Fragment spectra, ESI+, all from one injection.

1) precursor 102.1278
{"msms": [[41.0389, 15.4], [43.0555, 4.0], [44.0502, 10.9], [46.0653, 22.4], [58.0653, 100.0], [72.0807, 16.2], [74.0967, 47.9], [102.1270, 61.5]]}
[M+H]+ of C6H15N, probably Triethylamine, CCN(CC)CC. Likely class: Organonitrogen compounds.
Peaks:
102.1270: precursor
74.0967: C4H12N+ (loss of C2H4)
72.0807: C4H10N+ (loss of C2H6)
58.0653: C3H8N+ (loss of C3H8)
46.0653: C2H8N+ (loss of C4H8)
44.0502: C2H6N+ (loss of C4H10)
41.0389: C3H5+ (loss of C3H11N)
Candidates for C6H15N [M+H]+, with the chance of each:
Triethylamine, CCN(CC)CC (80%)
none of these (20%)

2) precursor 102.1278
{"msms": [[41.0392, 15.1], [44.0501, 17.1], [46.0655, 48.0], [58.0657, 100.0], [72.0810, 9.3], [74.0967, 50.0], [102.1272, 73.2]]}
[M+H]+ of C6H15N, probably Triethylamine, CCN(CC)CC. Likely class: Organonitrogen compounds.
Peaks:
102.1272: precursor
74.0967: C4H12N+ (loss of C2H4)
72.0810: C4H10N+ (loss of C2H6)
58.0657: C3H8N+ (loss of C3H8)
46.0655: C2H8N+ (loss of C4H8)
44.0501: C2H6N+ (loss of C4H10)
41.0392: C3H5+ (loss of C3H11N)
Candidates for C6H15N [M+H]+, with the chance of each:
Triethylamine, CCN(CC)CC (80%)
none of these (20%)

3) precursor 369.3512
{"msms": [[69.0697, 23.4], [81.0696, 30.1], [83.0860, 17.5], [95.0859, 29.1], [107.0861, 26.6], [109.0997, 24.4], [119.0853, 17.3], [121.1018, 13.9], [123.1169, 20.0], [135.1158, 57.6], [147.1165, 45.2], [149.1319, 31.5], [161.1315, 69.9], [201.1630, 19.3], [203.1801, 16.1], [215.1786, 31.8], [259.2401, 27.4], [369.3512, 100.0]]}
Tentatively 5-beta-cholestan-3-beta,6-beta-diol, CC(C)CCCC(C)C1CCC2C3CC(O)C4CC(O)CCC4(C)C3CCC12C or a related isomer (C27H48O2, [M+H-2H2O]+). Likely class: Steroids and steroid derivatives.
Peaks:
369.3512: precursor
215.1786: C16H23+ (loss of C11H22)
201.1630: C15H21+ (loss of C12H24)
161.1315: C12H17+
149.1319: C11H17+
147.1165: C11H15+
135.1158: C10H15+
123.1169: C9H15+
121.1018: C9H13+
119.0853: C9H11+
107.0861: C8H11+
95.0859: C7H11+
83.0860: C6H11+
81.0696: C6H9+
69.0697: C5H9+
Candidates, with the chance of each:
Cholesterol, CC(C)CCCC(C)C1CCC2C3CC=C4CC(O)CCC4(C)C3CCC12C as [M+H-H2O]+ (30%)
5-beta-cholestan-3-beta,6-beta-diol, CC(C)CCCC(C)C1CCC2C3CC(O)C4CC(O)CCC4(C)C3CCC12C as [M+H-2H2O]+ (5%)
none of these (65%)

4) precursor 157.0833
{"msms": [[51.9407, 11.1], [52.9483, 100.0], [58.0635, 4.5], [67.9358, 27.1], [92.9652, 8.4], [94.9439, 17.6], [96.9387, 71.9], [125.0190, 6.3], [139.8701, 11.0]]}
Likely inorganic or metal-containing ion.

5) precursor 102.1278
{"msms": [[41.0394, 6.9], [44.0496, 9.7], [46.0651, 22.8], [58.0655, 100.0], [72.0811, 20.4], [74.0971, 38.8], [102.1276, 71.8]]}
[M+H]+ of C6H15N, probably Triethylamine, CCN(CC)CC. Likely class: Organonitrogen compounds.
Peaks:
102.1276: precursor
74.0971: C4H12N+ (loss of C2H4)
72.0811: C4H10N+ (loss of C2H6)
58.0655: C3H8N+ (loss of C3H8)
46.0651: C2H8N+ (loss of C4H8)
44.0496: C2H6N+ (loss of C4H10)
41.0394: C3H5+ (loss of C3H11N)
Candidates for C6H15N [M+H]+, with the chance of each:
Triethylamine, CCN(CC)CC (80%)
none of these (20%)

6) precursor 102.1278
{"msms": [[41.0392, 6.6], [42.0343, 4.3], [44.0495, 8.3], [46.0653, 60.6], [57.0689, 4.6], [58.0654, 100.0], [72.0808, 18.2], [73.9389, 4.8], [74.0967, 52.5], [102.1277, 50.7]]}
[M+H]+ of C6H15N, probably Triethylamine, CCN(CC)CC. Likely class: Organonitrogen compounds.
Peaks:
102.1277: precursor
74.0967: C4H12N+ (loss of C2H4)
72.0808: C4H10N+ (loss of C2H6)
58.0654: C3H8N+ (loss of C3H8)
57.0689: C4H9+ (loss of C2H7N)
46.0653: C2H8N+ (loss of C4H8)
44.0495: C2H6N+ (loss of C4H10)
41.0392: C3H5+ (loss of C3H11N)
Candidates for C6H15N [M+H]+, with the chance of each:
Triethylamine, CCN(CC)CC (80%)
none of these (20%)

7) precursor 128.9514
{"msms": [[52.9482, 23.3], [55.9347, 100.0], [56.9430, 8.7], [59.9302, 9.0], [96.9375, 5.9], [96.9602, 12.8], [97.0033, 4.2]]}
Likely inorganic or metal-containing ion.

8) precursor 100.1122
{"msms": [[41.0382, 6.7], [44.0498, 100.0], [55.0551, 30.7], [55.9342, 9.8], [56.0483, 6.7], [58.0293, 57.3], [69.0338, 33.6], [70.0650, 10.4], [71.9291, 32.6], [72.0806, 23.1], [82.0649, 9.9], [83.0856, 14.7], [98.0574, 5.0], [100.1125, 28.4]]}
Ion formula probably C6H14N+. The call may need more than this one scan.

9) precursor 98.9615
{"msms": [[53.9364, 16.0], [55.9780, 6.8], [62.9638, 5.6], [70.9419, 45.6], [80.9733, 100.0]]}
Likely inorganic or metal-containing ion.

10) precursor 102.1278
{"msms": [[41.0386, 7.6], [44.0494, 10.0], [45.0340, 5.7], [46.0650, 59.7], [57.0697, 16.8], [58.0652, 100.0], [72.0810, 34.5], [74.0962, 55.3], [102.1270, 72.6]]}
[M+H]+ of C6H15N, probably Triethylamine, CCN(CC)CC. Likely class: Organonitrogen compounds.
Peaks:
102.1270: precursor
74.0962: C4H12N+ (loss of C2H4)
72.0810: C4H10N+ (loss of C2H6)
58.0652: C3H8N+ (loss of C3H8)
57.0697: C4H9+ (loss of C2H7N)
46.0650: C2H8N+ (loss of C4H8)
44.0494: C2H6N+ (loss of C4H10)
41.0386: C3H5+ (loss of C3H11N)
Candidates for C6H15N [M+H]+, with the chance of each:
Triethylamine, CCN(CC)CC (80%)
none of these (20%)

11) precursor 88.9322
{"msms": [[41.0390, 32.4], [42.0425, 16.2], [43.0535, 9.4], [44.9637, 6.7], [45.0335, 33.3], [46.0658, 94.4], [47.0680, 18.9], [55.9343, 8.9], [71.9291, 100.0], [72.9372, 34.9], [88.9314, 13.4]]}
Probably not a sample metabolite as such: iron adduct ion, FeHO2+.

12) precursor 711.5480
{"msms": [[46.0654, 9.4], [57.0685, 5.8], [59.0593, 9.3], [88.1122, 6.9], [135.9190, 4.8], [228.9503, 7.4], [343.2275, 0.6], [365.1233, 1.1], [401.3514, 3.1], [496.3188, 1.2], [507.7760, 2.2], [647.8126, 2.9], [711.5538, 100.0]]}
Low-mass fragments fit 88.1122 C5H14N+, 46.0654 C2H8N+.

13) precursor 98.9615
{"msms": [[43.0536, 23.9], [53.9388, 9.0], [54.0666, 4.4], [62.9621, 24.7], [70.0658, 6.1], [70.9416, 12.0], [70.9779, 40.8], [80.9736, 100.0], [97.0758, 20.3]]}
Likely inorganic or metal-containing ion.

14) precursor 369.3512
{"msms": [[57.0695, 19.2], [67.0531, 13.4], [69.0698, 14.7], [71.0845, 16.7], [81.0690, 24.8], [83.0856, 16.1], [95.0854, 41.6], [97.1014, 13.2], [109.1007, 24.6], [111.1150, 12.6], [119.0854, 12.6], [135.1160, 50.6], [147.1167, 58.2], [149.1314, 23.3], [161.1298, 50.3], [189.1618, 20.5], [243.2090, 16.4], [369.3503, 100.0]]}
Tentatively 5-beta-cholestan-3-beta,6-beta-diol, CC(C)CCCC(C)C1CCC2C3CC(O)C4CC(O)CCC4(C)C3CCC12C or a related isomer (C27H48O2, [M+H-2H2O]+). Likely class: Steroids and steroid derivatives.
Peaks:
369.3503: precursor
149.1314: C11H17+
147.1167: C11H15+
135.1160: C10H15+
119.0854: C9H11+
109.1007: C8H13+
97.1014: C7H13+
95.0854: C7H11+
83.0856: C6H11+
81.0690: C6H9+
71.0845: C5H11+
69.0698: C5H9+
67.0531: C5H7+
57.0695: C4H9+
Candidates, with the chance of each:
Cholesterol, CC(C)CCCC(C)C1CCC2C3CC=C4CC(O)CCC4(C)C3CCC12C as [M+H-H2O]+ (30%)
5-beta-cholestan-3-beta,6-beta-diol, CC(C)CCCC(C)C1CCC2C3CC(O)C4CC(O)CCC4(C)C3CCC12C as [M+H-2H2O]+ (5%)
none of these (65%)

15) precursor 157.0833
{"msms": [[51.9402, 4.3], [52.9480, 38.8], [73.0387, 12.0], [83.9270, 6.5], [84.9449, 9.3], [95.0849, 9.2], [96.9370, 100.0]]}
Likely inorganic or metal-containing ion.

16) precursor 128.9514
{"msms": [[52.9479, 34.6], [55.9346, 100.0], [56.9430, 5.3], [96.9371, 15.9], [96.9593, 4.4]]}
Likely inorganic or metal-containing ion.

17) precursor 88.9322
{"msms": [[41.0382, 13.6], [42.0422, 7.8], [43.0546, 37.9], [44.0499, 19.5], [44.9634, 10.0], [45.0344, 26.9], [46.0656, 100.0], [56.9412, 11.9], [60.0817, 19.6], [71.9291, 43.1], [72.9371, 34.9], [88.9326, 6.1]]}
Probably not a sample metabolite as such: iron adduct ion, FeHO2+.

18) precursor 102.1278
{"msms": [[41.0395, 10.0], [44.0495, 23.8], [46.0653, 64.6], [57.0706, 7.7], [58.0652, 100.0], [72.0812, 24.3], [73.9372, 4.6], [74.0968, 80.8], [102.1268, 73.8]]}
[M+H]+ of C6H15N, probably Triethylamine, CCN(CC)CC. Likely class: Organonitrogen compounds.
Peaks:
102.1268: precursor
74.0968: C4H12N+ (loss of C2H4)
72.0812: C4H10N+ (loss of C2H6)
58.0652: C3H8N+ (loss of C3H8)
57.0706: C4H9+ (loss of C2H7N)
46.0653: C2H8N+ (loss of C4H8)
44.0495: C2H6N+ (loss of C4H10)
41.0395: C3H5+ (loss of C3H11N)
Candidates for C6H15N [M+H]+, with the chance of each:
Triethylamine, CCN(CC)CC (80%)
none of these (20%)

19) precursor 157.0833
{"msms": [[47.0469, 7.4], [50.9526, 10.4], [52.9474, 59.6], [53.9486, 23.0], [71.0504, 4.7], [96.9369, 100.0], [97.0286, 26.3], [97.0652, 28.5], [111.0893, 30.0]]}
Low-mass fragments fit 97.0286 C5H5O2+.

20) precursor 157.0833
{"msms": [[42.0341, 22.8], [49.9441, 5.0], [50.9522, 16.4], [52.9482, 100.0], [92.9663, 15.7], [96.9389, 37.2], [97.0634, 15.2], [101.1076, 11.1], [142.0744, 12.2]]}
Unassigned.

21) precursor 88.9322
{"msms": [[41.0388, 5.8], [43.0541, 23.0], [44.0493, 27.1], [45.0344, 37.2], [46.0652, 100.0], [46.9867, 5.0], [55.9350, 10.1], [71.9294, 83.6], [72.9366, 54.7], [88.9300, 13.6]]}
Probably not a sample metabolite as such: iron adduct ion, FeHO2+.

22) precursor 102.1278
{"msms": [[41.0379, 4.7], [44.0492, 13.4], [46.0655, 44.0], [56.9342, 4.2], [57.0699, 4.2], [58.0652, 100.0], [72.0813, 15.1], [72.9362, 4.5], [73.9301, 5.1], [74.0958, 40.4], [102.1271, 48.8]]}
[M+H]+ of C6H15N, probably Triethylamine, CCN(CC)CC. Likely class: Organonitrogen compounds.
Peaks:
102.1271: precursor
74.0958: C4H12N+ (loss of C2H4)
72.0813: C4H10N+ (loss of C2H6)
58.0652: C3H8N+ (loss of C3H8)
57.0699: C4H9+ (loss of C2H7N)
46.0655: C2H8N+ (loss of C4H8)
44.0492: C2H6N+ (loss of C4H10)
41.0379: C3H5+ (loss of C3H11N)
Candidates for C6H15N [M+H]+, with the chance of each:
Triethylamine, CCN(CC)CC (80%)
none of these (20%)

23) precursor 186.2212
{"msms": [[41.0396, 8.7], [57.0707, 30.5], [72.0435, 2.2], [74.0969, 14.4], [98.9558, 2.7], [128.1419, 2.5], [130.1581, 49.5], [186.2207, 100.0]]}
Ion formula probably C12H28N+. The call may need more than this one scan.
Peaks:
186.2207: precursor
130.1581: C8H20N+ (loss of C4H8)
74.0969: C4H12N+ (loss of C8H16)
57.0707: C4H9+ (loss of C8H19N)

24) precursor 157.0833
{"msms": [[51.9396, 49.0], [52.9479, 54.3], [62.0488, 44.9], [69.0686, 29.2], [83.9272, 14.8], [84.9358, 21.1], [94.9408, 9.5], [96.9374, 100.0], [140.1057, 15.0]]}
Likely inorganic or metal-containing ion.

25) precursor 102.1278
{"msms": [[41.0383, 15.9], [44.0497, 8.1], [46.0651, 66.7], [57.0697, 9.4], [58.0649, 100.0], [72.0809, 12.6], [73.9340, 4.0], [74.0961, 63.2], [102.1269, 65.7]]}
[M+H]+ of C6H15N, probably Triethylamine, CCN(CC)CC. Likely class: Organonitrogen compounds.
Peaks:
102.1269: precursor
74.0961: C4H12N+ (loss of C2H4)
72.0809: C4H10N+ (loss of C2H6)
58.0649: C3H8N+ (loss of C3H8)
57.0697: C4H9+ (loss of C2H7N)
46.0651: C2H8N+ (loss of C4H8)
44.0497: C2H6N+ (loss of C4H10)
41.0383: C3H5+ (loss of C3H11N)
Candidates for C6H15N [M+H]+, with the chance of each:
Triethylamine, CCN(CC)CC (80%)
none of these (20%)

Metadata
Organism: Homo sapiens
Instrument: 6545 Q-TOF LC/MS
Study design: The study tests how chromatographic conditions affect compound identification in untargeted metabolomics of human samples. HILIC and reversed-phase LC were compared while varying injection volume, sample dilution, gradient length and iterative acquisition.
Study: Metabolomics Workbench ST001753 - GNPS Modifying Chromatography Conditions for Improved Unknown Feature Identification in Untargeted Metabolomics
Keywords: GNPS
Accession: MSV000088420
